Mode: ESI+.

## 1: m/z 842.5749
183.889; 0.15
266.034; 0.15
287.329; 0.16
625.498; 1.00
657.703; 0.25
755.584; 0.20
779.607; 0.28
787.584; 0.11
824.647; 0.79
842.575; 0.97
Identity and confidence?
Best ion formula, uncertain: C50H76N5O6+. Another ion of the same compound would help confirm this. tR 44.8 min.

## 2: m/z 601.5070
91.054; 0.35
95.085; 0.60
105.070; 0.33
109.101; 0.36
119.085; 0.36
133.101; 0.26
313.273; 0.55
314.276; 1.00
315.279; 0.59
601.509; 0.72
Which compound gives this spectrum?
Fragments with one fitting formula: 133.101 C10H13+, 119.085 C9H11+, 109.101 C8H13+, 105.070 C8H9+, 95.085 C7H11+, 91.054 C7H7+. Commonly read as 91.054 (benzyl or tropylium), though other structures fit. Formula: undetermined. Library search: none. tR 44.2 min.

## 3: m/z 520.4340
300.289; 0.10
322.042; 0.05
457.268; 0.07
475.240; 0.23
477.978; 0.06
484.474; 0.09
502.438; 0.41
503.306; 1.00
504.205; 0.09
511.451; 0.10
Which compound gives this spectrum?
Best ion formula, uncertain: C32H58NO4+. This scan alone may not settle the call. Some main peaks are unassigned, so the spectrum may be mixed. tR 43.7 min.

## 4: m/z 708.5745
262.210; 0.58
264.193; 0.03
284.325; 0.03
516.577; 0.03
528.511; 1.00 (C36H66NO+)
529.737; 0.04
530.563; 0.11 (C37H72N+)
546.547; 0.40
Annotation?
Likely the lipid HexCer 36:2;O2 (C42H79NO8, [M+H-H2O]+). This scan alone may not settle the call. Estimated probability 0.75. tR 43.6 min.

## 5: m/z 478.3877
90.123; 0.05
146.907; 0.05
149.023; 1.00 (C8H5O3+)
277.830; 0.06
332.853; 0.04
478.395; 0.14
Identity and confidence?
Best ion formula, uncertain: C29H52NO4+. Estimated probability 0.90. tR 43.0 min.

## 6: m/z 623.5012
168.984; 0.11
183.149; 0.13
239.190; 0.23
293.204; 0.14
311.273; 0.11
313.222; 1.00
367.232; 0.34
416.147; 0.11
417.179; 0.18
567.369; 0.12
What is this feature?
The ion is C41H67O4+. This scan alone may not settle the call. Some main peaks are unassigned, so the spectrum may be mixed. tR 42.7 min.

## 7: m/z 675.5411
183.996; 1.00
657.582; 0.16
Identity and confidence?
Best ion formula, uncertain: C37H76N2O6P+. This scan alone may not settle the call. tR 43.1 min.

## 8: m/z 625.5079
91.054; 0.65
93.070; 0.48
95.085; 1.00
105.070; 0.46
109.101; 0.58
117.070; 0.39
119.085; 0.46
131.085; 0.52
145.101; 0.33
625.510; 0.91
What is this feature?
Fragments with one fitting formula: 145.101 C11H13+, 131.085 C10H11+, 119.085 C9H11+, 117.070 C9H9+, 109.101 C8H13+, 105.070 C8H9+, 95.085 C7H11+, 93.070 C7H9+, 91.054 C7H7+. Commonly read as 91.054 (benzyl or tropylium), though other structures fit. Formula: undetermined. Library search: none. tR 42.9 min.

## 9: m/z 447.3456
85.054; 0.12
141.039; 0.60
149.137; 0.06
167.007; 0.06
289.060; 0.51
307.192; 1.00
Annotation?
C28H47O4+; most likely C28H46O4 as [M+H]+. No structure assigned. Some main peaks are unassigned, so the spectrum may be mixed. tR 43.0 min.

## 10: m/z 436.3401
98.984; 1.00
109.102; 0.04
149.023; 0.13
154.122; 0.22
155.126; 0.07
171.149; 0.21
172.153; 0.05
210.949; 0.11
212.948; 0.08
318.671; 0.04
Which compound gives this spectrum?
The ion is C26H46NO4+. This scan alone may not settle the call. Some main peaks are unassigned, so the spectrum may be mixed. tR 43.9 min.

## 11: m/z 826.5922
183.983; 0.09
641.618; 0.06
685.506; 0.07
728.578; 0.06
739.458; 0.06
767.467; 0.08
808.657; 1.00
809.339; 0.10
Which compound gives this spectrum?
Best ion formula, uncertain: C46H85NO9P+. This scan alone may not settle the call. Some main peaks are unassigned, so the spectrum may be mixed. tR 43.3 min.

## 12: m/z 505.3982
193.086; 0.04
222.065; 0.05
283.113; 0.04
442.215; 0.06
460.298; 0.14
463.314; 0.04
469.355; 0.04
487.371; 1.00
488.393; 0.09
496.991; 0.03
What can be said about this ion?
Best ion formula, uncertain: C30H53N2O4+. This scan alone may not settle the call. Some main peaks are unassigned, so the spectrum may be mixed. tR 42.5 min.

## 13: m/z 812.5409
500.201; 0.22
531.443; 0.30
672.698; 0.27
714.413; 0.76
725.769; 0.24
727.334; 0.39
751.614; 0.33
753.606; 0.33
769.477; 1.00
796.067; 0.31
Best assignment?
Best ion formula, uncertain: C44H79NO10P+. This scan alone may not settle the call. Some main peaks are unassigned, so the spectrum may be mixed. tR 45.0 min.

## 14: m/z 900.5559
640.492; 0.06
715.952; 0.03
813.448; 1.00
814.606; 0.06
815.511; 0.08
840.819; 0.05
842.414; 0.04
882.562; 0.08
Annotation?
Best ion formula, uncertain: C47H83NO13P+. Another ion of the same compound would help confirm this. tR 42.8 min.

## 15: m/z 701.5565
183.991; 1.00 (C7H5O4P+•)
185.065; 0.04
225.115; 0.05
294.300; 0.04
390.329; 0.04
391.360; 0.09
484.190; 0.05
570.068; 0.03
683.598; 0.15
684.536; 0.06
Best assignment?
Tentatively the lipid SM 34:2;O2 (C39H77N2O6P, [M+H]+). This scan alone may not settle the call. Estimated probability 0.69. tR 44.7 min.

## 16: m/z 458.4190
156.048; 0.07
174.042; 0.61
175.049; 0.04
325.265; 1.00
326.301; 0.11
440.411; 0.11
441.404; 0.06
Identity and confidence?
The ion is C27H56NO4+. This scan alone may not settle the call. Some main peaks are unassigned, so the spectrum may be mixed. tR 43.1 min.

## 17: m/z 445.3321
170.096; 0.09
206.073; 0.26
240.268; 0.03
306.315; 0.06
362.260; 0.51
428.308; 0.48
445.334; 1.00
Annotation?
Mass differences fit NH3 to 428.308. Ranked ion formulas (unconfirmed): C28H46ClN2+, score 0.67. If right, neutral C28H45ClN2, [M+H]+. Under C28H46ClN2+: assigned ions: 428.308 C28H43ClN+, 362.260 C23H37ClN+, 306.315 C21H40N+, 240.268 C16H34N+, 206.073 C12H13ClN+, 170.096 C12H12N+. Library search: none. tR 44.0 min.

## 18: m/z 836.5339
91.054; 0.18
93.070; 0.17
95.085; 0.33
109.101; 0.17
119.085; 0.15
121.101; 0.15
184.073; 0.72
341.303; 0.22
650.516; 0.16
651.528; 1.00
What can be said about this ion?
Fragments with one fitting formula: 121.101 C9H13+, 119.085 C9H11+, 109.101 C8H13+, 95.085 C7H11+, 93.070 C7H9+, 91.054 C7H7+. Commonly read as 91.054 (benzyl or tropylium), though other structures fit. Formula: undetermined. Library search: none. tR 44.6 min.

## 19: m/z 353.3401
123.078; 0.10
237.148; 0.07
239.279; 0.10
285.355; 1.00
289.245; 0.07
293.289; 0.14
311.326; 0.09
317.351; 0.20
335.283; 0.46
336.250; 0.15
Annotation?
The ion is C23H45O2+. This scan alone may not settle the call. Some main peaks are unassigned, so the spectrum may be mixed. tR 42.8 min.

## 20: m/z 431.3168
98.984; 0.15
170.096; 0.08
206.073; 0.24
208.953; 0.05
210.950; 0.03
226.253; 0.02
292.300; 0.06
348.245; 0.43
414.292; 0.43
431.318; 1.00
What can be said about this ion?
Mass differences fit NH3 to 414.292. Fragments with one fitting formula: 170.096 C12H12N+. Ranked ion formulas (unconfirmed): C27H44ClN2+, score 0.35. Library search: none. tR 43.9 min.

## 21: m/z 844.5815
408.444; 0.10
623.450; 0.14
624.454; 0.10 (C39H63NO3P+)
659.632; 0.38
661.575; 0.06 (C42H77O5+)
664.764; 0.07
672.688; 0.08
785.587; 1.00 (C48H82O6P+)
788.523; 0.27 (C45H75NO8P+)
826.665; 0.22
Annotation?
Best ion formula, uncertain: C49H83NO8P+. tR 43.8 min.

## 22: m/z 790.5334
95.085; 0.18 (C7H11+)
119.085; 0.18 (C9H11+)
131.085; 0.22 (C10H11+)
184.073; 0.17 (C5H15NO4P+)
267.210; 0.25 (C20H27+)
291.210; 0.17 (C22H27+)
309.221; 0.36 (C22H29O+)
341.304; 0.73 (C21H41O3+)
365.247; 0.41 (C25H33O2+)
649.518; 1.00 (C43H69O4+)
Identity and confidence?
Best ion formula, uncertain: C45H77NO8P+. Estimated probability 0.86. tR 43.6 min.

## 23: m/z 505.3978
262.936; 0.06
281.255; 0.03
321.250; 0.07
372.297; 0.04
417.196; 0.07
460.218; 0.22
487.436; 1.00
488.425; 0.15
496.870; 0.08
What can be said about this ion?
Best ion formula, uncertain: C30H53N2O4+. This scan alone may not settle the call. Some main peaks are unassigned, so the spectrum may be mixed. tR 44.6 min.

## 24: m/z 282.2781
95.086; 0.11 (C7H11+)
97.101; 0.16 (C7H13+)
111.117; 0.12 (C8H15+)
114.091; 0.12 (C6H12NO+)
128.107; 0.10 (C7H14NO+)
135.117; 0.13 (C10H15+)
149.132; 0.12 (C11H17+)
247.242; 0.38 (C18H31+)
265.252; 0.34 (C18H33O+)
282.279; 1.00 (C18H36NO+ precursor)
Identity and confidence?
Tentatively the lipid FA 18:1 amide (C18H35NO, [M+H]+). Estimated probability 0.53. tR 42.4 min.

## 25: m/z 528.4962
97.101; 0.08 (C7H13+)
111.116; 0.10 (C8H15+)
250.792; 0.08
262.252; 1.00 (C18H32N+)
264.267; 0.08 (C18H34N+)
269.976; 0.07
375.361; 0.16
393.370; 0.22
411.380; 0.22
465.428; 0.18 (C30H57O3+)
What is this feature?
Best ion formula, uncertain: C32H66NO4+. This scan alone may not settle the call. Estimated probability 0.69. tR 44.0 min.

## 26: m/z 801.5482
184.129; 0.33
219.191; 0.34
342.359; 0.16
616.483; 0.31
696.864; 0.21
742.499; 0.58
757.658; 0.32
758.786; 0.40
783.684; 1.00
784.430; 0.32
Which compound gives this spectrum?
Best ion formula, uncertain: C48H73N4O6+. This scan alone may not settle the call. Some main peaks are unassigned, so the spectrum may be mixed. tR 44.8 min.

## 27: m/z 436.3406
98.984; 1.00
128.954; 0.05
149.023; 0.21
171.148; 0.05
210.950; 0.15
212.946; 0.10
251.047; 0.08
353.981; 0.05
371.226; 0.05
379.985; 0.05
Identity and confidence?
Best ion formula, uncertain: C26H46NO4+. Some main peaks are unassigned, so the spectrum may be mixed. tR 42.7 min.

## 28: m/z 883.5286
293.200; 0.03
311.229; 0.04
313.229; 0.09
367.242; 0.12 (C28H31+)
623.502; 1.00
641.596; 0.04
697.626; 0.06
698.553; 0.50
785.534; 0.03
796.603; 0.05
Annotation?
Tentatively the lipid PI 38:6 (C47H79O13P, [M+H]+). This scan alone may not settle the call. Estimated probability 0.69. tR 43.4 min.

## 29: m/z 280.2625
95.085; 0.37 (C7H11+)
97.101; 0.18 (C7H13+)
109.101; 0.36 (C8H13+)
114.091; 0.17 (C6H12NO+)
123.117; 0.23 (C9H15+)
133.101; 0.18 (C10H13+)
149.132; 0.19 (C11H17+)
245.226; 0.88 (C18H29+)
263.236; 1.00 (C18H31O+)
280.263; 0.78 (C18H34NO+ precursor)
What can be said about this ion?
C18H34NO+; most likely C18H33NO as [M+H]+. No structure assigned. Likely class: Fatty Acyls. Estimated probability 0.87. tR 44.3 min.

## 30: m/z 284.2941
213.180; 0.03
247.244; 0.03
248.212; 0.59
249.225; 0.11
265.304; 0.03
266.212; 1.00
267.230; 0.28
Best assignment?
Best ion formula, uncertain: C18H38NO+. Some main peaks are unassigned, so the spectrum may be mixed. tR 43.1 min.

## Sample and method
Sample origin: Mus musculus
Instrument: LTQ Orbitrap Velos
Material: brain cortex
Extract: MPLEx chloroform/methanol, lipid phase
Strain: C57BL/6J
Method: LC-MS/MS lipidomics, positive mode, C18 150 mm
Treatment: West Nile virus E218A mutant
Time: 4 days
Dataset: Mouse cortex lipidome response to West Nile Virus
